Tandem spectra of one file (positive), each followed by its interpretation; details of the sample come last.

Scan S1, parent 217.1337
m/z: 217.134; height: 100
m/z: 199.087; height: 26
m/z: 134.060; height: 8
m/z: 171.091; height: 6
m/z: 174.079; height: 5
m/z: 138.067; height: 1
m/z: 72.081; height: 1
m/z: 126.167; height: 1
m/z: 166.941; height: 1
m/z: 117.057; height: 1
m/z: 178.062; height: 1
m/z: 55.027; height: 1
The ion is C13H17N2O+. This scan alone may not settle the call. It comes off at 162 s.

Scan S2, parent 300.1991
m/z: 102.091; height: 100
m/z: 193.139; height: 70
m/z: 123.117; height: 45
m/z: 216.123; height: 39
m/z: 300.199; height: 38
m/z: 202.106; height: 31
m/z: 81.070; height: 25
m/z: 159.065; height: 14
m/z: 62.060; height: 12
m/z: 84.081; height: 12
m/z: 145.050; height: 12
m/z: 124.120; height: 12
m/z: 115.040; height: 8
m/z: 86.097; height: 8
Fragments with one fitting formula: 123.117 C9H15+, 102.091 C5H12NO+, 86.097 C5H12N+, 84.081 C5H10N+, 81.070 C6H9+, 62.060 C2H8NO+. It comes off at 163 s.

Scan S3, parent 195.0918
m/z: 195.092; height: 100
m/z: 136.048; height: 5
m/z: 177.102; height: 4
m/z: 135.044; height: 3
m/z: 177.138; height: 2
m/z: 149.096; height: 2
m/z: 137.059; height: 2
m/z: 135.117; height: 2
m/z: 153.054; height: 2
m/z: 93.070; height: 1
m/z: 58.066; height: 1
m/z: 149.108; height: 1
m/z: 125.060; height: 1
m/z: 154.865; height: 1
Fragments with one fitting formula: 135.117 C10H15+, 93.070 C7H9+. It comes off at 164 s.

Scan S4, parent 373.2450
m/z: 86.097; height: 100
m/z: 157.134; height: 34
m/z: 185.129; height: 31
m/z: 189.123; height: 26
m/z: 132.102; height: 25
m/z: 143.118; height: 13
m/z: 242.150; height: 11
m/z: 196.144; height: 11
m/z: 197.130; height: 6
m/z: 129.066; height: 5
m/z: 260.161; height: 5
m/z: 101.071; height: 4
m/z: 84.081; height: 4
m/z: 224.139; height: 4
Likely formula C17H32N4O5 ([M+H]+, ion C17H33N4O5+). It comes off at 164 s.
Assigned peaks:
- 260.161 = C11H22N3O4+ loss of C6H11NO
- 242.150 = C11H20N3O3+ loss of C6H13NO2
- 196.144 = C10H18N3O+ loss of C7H15NO4
- 189.123 = C8H17N2O3+ loss of C9H16N2O2
- 185.129 = C9H17N2O2+ loss of C8H16N2O3
- 157.134 = C8H17N2O+
- 143.118 = C7H15N2O+
- 132.102 = C6H14NO2+
- 129.066 = C5H9N2O2+
- 86.097 = C5H12N+

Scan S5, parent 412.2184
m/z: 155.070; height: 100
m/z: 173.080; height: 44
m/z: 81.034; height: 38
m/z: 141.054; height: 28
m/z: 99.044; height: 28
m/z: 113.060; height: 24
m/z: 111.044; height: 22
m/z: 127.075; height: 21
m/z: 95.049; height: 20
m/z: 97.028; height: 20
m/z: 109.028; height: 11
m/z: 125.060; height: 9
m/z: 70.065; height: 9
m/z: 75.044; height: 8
Likely formula C17H30O10 ([M+NH4]+, ion C17H34NO10+). It comes off at 164 s.
Assigned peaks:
- 173.080 = C8H13O4+
- 155.070 = C8H11O3+
- 141.054 = C7H9O3+
- 127.075 = C7H11O2+
- 125.060 = C7H9O2+
- 113.060 = C6H9O2+
- 111.044 = C6H7O2+
- 109.028 = C6H5O2+
- 99.044 = C5H7O2+
- 97.028 = C5H5O2+
- 95.049 = C6H7O+
- 81.034 = C5H5O+
- 75.044 = C3H7O2+

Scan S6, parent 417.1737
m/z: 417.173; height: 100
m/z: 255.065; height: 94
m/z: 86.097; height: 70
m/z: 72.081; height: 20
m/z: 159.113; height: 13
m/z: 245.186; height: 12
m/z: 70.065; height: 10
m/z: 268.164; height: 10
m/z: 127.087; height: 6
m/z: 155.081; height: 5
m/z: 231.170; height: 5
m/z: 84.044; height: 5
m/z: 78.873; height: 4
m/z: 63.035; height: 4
Fragments with one fitting formula: 159.113 C7H15N2O2+, 155.081 C7H11N2O2+, 86.097 C5H12N+, 72.081 C4H10N+, 70.065 C4H8N+. Commonly read as 86.097 (leucine or isoleucine immonium), though other structures fit. It comes off at 165 s.

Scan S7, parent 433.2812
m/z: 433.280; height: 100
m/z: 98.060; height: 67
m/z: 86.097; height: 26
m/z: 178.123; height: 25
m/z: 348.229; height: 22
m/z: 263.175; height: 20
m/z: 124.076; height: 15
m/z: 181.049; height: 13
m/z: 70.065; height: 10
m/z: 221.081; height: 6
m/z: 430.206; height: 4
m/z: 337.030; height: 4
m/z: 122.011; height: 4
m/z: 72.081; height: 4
[M+H]+ of C23H36N4O4; best candidate, uncertain: O=C1CCCN1CCC(CC(CCN1CCCC1=O)N1CCCC1=O)N1CCCC1=O. It comes off at 166 s.
Assigned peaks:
- 433.280 = C23H37N4O4+ (precursor)
- 348.229 = C19H30N3O3+ loss of C4H7NO
- 263.175 = C15H23N2O2+ loss of C8H14N2O2
- 221.081 = C12H13O4+
- 181.049 = C9H9O4+
- 178.123 = C11H16NO+
- 124.076 = C7H10NO+
- 98.060 = C5H8NO+
- 86.097 = C5H12N+
- 72.081 = C4H10N+
- 70.065 = C4H8N+
Ranked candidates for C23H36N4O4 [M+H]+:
- O=C1CCCN1CCC(CC(CCN1CCCC1=O)N1CCCC1=O)N1CCCC1=O: 0.67
- other: 0.33

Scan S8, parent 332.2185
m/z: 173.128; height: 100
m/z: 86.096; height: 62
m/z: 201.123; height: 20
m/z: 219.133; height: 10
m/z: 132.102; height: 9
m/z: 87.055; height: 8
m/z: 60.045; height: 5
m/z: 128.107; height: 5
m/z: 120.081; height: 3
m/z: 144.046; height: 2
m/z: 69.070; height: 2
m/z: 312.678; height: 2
Tentatively Ser-Ile-Leu, CCC(C)C(NC(=O)C(N)CO)C(=O)NC(CC(C)C)C(=O)O or a related isomer (C15H29N3O5, [M+H]+). Likely class: Carboxylic acids and derivatives. It comes off at 167 s.
Assigned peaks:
- 219.133 = C9H19N2O4+ loss of C6H11NO
- 201.123 = C9H17N2O3+ loss of C6H13NO2
- 173.128 = C8H17N2O2+ loss of C7H13NO3
- 132.102 = C6H14NO2+
- 128.107 = C7H14NO+
- 87.055 = C3H7N2O+
- 86.096 = C5H12N+
- 60.045 = C2H6NO+
Ranked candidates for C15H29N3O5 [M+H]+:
- Ser-Ile-Ile, CCC(C)C(NC(=O)C(NC(=O)C(N)CO)C(C)CC)C(=O)O: 0.16
- Ser-Ile-Leu, CCC(C)C(NC(=O)C(N)CO)C(=O)NC(CC(C)C)C(=O)O: 0.10
- Ser-Leu-Leu, CC(C)CC(NC(=O)C(CC(C)C)NC(=O)C(N)CO)C(=O)O: 0.04
- Ser-Leu-Ile, CCC(C)C(NC(=O)C(CC(C)C)NC(=O)C(N)CO)C(=O)O: 0.04
- other: 0.66

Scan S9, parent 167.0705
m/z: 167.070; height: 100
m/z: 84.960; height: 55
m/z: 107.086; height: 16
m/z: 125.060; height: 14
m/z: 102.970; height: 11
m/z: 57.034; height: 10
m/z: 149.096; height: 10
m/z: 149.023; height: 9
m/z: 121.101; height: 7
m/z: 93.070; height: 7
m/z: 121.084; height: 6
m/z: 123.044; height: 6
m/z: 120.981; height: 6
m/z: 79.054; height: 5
Likely formula C9H10O3 ([M+H]+, ion C9H11O3+). It comes off at 167 s.

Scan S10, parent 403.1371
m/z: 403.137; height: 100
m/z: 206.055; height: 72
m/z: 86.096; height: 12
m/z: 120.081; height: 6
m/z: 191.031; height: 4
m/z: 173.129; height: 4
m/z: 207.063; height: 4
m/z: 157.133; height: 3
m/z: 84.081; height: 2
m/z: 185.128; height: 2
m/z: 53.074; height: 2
Fragments with one fitting formula: 173.129 C8H17N2O2+, 120.081 C8H10N+, 86.096 C5H12N+. Commonly read as 86.096 (leucine or isoleucine immonium), though other structures fit. It comes off at 171 s.

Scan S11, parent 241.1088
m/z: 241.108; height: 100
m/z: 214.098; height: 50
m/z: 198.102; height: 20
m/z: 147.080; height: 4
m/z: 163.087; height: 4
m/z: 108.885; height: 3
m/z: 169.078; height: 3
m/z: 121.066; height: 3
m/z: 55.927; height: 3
Mass differences fit HCN to 214.098, HNCO to 198.102. Candidate ion formulas, none certain: C13H13N4O+ 0.29. It comes off at 172 s.

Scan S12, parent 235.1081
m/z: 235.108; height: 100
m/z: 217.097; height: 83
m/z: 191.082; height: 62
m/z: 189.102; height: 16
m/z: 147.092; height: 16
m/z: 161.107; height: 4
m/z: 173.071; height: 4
[M+H]+ of C12H14N2O3; best candidate, uncertain: 4-(2-hydroxyethyl)-6,7-dimethyl-1H-quinoxaline-2,3-dione, Cc1cc2[nH]c(=O)c(=O)n(CCO)c2cc1C. It comes off at 173 s.
Assigned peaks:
- 235.108 = C12H15N2O3+ (precursor)
- 217.097 = C12H13N2O2+ loss of H2O
- 191.082 = C10H11N2O2+ loss of C2H4O
- 189.102 = C11H13N2O+ loss of CH2O2
- 173.071 = C10H9N2O+ loss of C2H6O2
- 161.107 = C10H13N2+ loss of C2H2O3
- 147.092 = C9H11N2+ loss of C3H4O3
Ranked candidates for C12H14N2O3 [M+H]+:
- 4-(2-hydroxyethyl)-6,7-dimethyl-1H-quinoxaline-2,3-dione, Cc1cc2[nH]c(=O)c(=O)n(CCO)c2cc1C: 0.56
- other: 0.44

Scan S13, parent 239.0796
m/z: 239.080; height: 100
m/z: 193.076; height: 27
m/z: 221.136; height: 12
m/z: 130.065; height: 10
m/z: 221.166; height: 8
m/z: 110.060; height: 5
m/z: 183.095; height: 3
Fragments with one fitting formula: 130.065 C9H8N+, 110.060 C6H8NO+. Commonly read as 130.065 (indole methylene), though other structures fit. It comes off at 175 s.

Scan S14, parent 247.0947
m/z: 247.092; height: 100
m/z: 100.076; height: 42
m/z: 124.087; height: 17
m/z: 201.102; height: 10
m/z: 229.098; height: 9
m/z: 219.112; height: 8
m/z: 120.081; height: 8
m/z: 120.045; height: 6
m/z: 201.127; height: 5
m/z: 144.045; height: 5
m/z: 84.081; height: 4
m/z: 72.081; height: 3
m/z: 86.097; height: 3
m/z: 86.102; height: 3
Fragments with one fitting formula: 124.087 C6H10N3+, 100.076 C5H10NO+, 86.097 C5H12N+, 84.081 C5H10N+, 72.081 C4H10N+. It comes off at 175 s.

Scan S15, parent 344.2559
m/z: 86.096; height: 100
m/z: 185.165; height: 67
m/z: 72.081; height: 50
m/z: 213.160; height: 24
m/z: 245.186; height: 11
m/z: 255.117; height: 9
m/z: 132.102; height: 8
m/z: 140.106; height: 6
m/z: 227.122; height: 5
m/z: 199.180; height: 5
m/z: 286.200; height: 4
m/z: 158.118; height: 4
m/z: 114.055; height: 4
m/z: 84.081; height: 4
Tentatively Val-Leu-Ile, CCC(C)C(NC(=O)C(CC(C)C)NC(=O)C(N)C(C)C)C(=O)O or a related isomer (C17H33N3O4, [M+H]+). Likely class: Polypeptides. It comes off at 176 s.
Assigned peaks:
- 286.200 = C15H28NO4+ loss of C2H6N2
- 245.186 = C12H25N2O3+ loss of C5H9NO
- 213.160 = C11H21N2O2+ loss of C6H13NO2
- 199.180 = C11H23N2O+ loss of C6H11NO3
- 185.165 = C10H21N2O+ loss of C7H13NO3
- 158.118 = C8H16NO2+ loss of C9H18N2O2
- 140.106 = C8H14NO+
- 132.102 = C6H14NO2+
- 86.096 = C5H12N+
- 72.081 = C4H10N+
Ranked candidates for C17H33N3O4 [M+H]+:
- Val-Ile-Ile, CCC(C)C(NC(=O)C(NC(=O)C(N)C(C)C)C(C)CC)C(=O)O: 0.06
- Val-Ile-Leu, CCC(C)C(NC(=O)C(N)C(C)C)C(=O)NC(CC(C)C)C(=O)O: 0.04
- Val-Leu-Ile, CCC(C)C(NC(=O)C(CC(C)C)NC(=O)C(N)C(C)C)C(=O)O: 0.03
- other: 0.87

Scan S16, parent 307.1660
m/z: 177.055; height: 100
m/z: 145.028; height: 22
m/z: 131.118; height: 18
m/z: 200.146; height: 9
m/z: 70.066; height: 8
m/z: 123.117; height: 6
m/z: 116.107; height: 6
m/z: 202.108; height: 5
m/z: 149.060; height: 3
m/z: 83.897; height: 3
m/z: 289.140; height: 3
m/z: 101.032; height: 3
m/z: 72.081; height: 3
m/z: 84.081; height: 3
Likely COc1cc(C=CC(=O)NCCCCNC(C)=O)ccc1O (C16H22N2O4, [M+H]+). Likely class: Cinnamic acids and derivatives. It comes off at 177 s.
Assigned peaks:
- 202.108 = C9H16NO4+ loss of C7H7N
- 177.055 = C10H9O3+ feruloyl acylium
- 145.028 = C9H5O2+ loss of C7H18N2O2
- 131.118 = C6H15N2O+ (piece *NCCCCNC(C)=O)
- 123.117 = C9H15+ loss of C7H8N2O4
- 116.107 = C6H14NO+ (piece *CCCCNC(C)=O)
- 70.066 = C4H8N+
Ranked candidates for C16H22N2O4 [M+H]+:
- COc1cc(C=CC(=O)NCCCCNC(C)=O)ccc1O: 0.86
- other: 0.14

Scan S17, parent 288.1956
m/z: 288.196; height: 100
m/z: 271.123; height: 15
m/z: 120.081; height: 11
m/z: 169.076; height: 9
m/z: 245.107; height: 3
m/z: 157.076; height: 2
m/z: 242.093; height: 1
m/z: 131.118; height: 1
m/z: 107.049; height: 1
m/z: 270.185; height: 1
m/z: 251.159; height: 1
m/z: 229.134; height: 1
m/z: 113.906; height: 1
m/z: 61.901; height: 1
Ion formula probably C18H26NO2+. It comes off at 181 s.

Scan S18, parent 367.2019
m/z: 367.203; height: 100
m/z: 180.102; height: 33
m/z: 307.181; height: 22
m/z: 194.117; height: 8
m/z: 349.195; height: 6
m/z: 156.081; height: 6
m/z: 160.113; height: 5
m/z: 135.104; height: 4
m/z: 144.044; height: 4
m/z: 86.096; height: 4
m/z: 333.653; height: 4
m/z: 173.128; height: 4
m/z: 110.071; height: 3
Ion formula probably C22H27N2O3+. It comes off at 181 s.
Assigned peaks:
- 367.203 = C22H27N2O3+ (precursor)
- 307.181 = C20H23N2O+ loss of C2H4O2
- 194.117 = C11H16NO2+ loss of C11H11NO
- 180.102 = C10H14NO2+ loss of C12H13NO
- 173.128 = C8H17N2O2+ loss of C14H10O
- 160.113 = C11H14N+
- 156.081 = C11H10N+
- 144.044 = C9H6NO+
- 135.104 = C9H13N+•
- 86.096 = C5H12N+

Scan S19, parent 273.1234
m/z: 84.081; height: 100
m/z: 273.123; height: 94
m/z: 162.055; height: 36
Ion formula probably C15H17N2O3+. It comes off at 183 s.
Assigned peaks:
- 273.123 = C15H17N2O3+ (precursor)
- 162.055 = C9H8NO2+ loss of C6H9NO
- 84.081 = C5H10N+ loss of C10H7NO3

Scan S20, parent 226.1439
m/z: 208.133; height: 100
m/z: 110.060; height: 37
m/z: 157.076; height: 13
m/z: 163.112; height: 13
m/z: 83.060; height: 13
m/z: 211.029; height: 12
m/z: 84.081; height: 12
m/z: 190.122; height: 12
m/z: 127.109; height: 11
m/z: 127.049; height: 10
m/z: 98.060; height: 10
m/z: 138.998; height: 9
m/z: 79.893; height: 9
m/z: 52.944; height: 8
Ion formula probably C12H20NO3+. It comes off at 185 s.
Assigned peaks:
- 208.133 = C12H18NO2+ loss of H2O
- 190.122 = C12H16NO+ loss of 2 H2O
- 163.112 = C11H15O+ loss of CH5NO2
- 110.060 = C6H8NO+ loss of C6H12O2
- 98.060 = C5H8NO+ loss of C7H12O2
- 84.081 = C5H10N+ loss of C7H10O3

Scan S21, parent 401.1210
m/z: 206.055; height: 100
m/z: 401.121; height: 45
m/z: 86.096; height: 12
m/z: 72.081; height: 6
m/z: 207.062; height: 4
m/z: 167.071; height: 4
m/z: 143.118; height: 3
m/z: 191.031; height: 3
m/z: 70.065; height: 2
Fragments with one fitting formula: 86.096 C5H12N+, 72.081 C4H10N+. It comes off at 190 s.

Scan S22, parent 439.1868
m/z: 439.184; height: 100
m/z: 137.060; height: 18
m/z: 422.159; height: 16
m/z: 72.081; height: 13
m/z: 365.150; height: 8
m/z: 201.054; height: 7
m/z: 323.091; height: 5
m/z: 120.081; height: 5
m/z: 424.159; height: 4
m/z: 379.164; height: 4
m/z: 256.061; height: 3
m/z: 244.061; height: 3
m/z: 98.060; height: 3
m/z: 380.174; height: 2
Likely formula C24H26N2O6 ([M+H]+, ion C24H27N2O6+). This scan alone may not settle the call. It comes off at 192 s.
Assigned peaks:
- 439.184 = C24H27N2O6+ (precursor)
- 422.159 = C24H24NO6+ loss of NH3
- 380.174 = C22H24N2O4+•
- 379.164 = C22H23N2O4+ loss of C2H4O2
- 365.150 = C21H21N2O4+ loss of C3H6O2
- 323.091 = C19H15O5+ loss of C5H12N2O
- 256.061 = C14H10NO4+ loss of C10H17NO2
- 244.061 = C13H10NO4+ loss of C11H17NO2
- 201.054 = C12H9O3+
- 137.060 = C8H9O2+
- 120.081 = C8H10N+
- 98.060 = C5H8NO+
- 72.081 = C4H10N+

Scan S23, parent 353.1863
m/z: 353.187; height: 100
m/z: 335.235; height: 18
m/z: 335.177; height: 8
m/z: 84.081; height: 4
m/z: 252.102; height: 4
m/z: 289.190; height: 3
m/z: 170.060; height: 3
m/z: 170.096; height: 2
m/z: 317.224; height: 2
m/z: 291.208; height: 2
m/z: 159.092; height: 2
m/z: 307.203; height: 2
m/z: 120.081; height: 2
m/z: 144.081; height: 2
Ion formula probably C21H25N2O3+. It comes off at 196 s.

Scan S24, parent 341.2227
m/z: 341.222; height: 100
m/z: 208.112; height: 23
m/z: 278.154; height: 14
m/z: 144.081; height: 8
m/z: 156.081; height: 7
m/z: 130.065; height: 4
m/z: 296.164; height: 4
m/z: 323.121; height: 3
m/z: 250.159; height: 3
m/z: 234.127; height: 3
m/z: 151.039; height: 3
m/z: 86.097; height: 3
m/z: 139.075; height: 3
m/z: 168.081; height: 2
Mass differences fit C2H7N to 296.164, C3H9NO2 to 250.159. Fragments with one fitting formula: 156.081 C11H10N+, 144.081 C10H10N+, 130.065 C9H8N+, 86.097 C5H12N+. Commonly read as 130.065 (indole methylene), though other structures fit. Candidate ion formulas, none certain: C21H29N2O2+ 0.40. It comes off at 196 s.

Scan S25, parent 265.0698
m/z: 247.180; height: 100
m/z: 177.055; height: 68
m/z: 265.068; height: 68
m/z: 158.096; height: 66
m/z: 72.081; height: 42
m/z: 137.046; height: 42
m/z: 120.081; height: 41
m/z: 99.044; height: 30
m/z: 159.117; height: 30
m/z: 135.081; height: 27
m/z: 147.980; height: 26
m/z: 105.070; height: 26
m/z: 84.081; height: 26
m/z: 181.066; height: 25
The ion is C12H10N4NaO2+. This ion alone may not settle the call. It comes off at 197 s.

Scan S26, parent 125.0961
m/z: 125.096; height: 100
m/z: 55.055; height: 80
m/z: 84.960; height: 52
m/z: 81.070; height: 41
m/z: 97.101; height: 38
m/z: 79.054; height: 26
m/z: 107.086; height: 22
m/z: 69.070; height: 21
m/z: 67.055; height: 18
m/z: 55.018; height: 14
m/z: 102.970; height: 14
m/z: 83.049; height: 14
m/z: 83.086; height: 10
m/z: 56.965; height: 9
Likely formula C8H12O ([M+H]+, ion C8H13O+). It comes off at 198 s.
Assigned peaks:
- 125.096 = C8H13O+ (precursor)
- 107.086 = C8H11+ loss of H2O
- 97.101 = C7H13+ loss of CO
- 83.086 = C6H11+ loss of C2H2O
- 83.049 = C5H7O+ loss of C3H6
- 81.070 = C6H9+ loss of C2H4O
- 79.054 = C6H7+ loss of C2H6O
- 69.070 = C5H9+ loss of C3H4O
- 67.055 = C5H7+ loss of C3H6O
- 55.055 = C4H7+ loss of C4H6O
- 55.018 = C3H3O+ loss of C5H10

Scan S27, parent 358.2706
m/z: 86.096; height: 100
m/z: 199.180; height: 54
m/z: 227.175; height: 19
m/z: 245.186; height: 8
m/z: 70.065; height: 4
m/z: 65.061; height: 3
Likely formula C18H35N3O4 ([M+H]+, ion C18H36N3O4+). It comes off at 199 s.
Assigned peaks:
- 245.186 = C12H25N2O3+ loss of C6H11NO
- 227.175 = C12H23N2O2+ loss of C6H13NO2
- 199.180 = C11H23N2O+ loss of C7H13NO3
- 86.096 = C5H12N+
Ranked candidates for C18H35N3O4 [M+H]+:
- Leu-leu-leu, CC(C)CC(N)C(=O)NC(CC(C)C)C(=O)NC(CC(C)C)C(=O)O: 0.15
- Ile-Ile-Ile, CCC(C)C(N)C(=O)NC(C(=O)NC(C(=O)O)C(C)CC)C(C)CC: 0.04
- other: 0.81

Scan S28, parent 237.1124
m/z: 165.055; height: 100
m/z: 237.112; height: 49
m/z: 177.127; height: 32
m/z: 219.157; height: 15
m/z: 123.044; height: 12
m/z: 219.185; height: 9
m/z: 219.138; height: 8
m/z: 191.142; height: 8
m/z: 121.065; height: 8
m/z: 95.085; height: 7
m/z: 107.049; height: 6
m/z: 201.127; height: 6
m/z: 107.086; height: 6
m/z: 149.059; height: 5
Likely formula C13H16O4 ([M+H]+, ion C13H17O4+). It comes off at 201 s.
Assigned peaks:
- 237.112 = C13H17O4+ (precursor)
- 165.055 = C9H9O3+ loss of C4H8O
- 149.059 = C9H9O2+ loss of C4H8O2
- 123.044 = C7H7O2+ loss of C6H10O2
- 121.065 = C8H9O+ loss of C5H8O3
- 107.086 = C8H11+ loss of C5H6O4
- 107.049 = C7H7O+ loss of C6H10O3
- 95.085 = C7H11+ loss of C6H6O4
Ranked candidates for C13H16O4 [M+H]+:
- CC(=O)c1ccc2c(c1)C(O)C(C(C)(C)O)O2: 0.18
- O=C(CCc1ccc(O)cc1)OCC=CCO (in silico): 0.03
- other: 0.79

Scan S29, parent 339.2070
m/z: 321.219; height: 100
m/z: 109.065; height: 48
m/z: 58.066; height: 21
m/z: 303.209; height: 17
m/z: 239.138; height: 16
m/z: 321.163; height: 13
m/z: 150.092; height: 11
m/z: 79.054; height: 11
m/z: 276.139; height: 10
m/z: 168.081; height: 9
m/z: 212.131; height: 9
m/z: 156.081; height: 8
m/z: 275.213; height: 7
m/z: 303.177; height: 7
Ion formula probably C21H27N2O2+. This scan alone may not settle the call. It comes off at 201 s.

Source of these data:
Source given for the study: environmental samples
Acquired on: Q Exactive
Preparation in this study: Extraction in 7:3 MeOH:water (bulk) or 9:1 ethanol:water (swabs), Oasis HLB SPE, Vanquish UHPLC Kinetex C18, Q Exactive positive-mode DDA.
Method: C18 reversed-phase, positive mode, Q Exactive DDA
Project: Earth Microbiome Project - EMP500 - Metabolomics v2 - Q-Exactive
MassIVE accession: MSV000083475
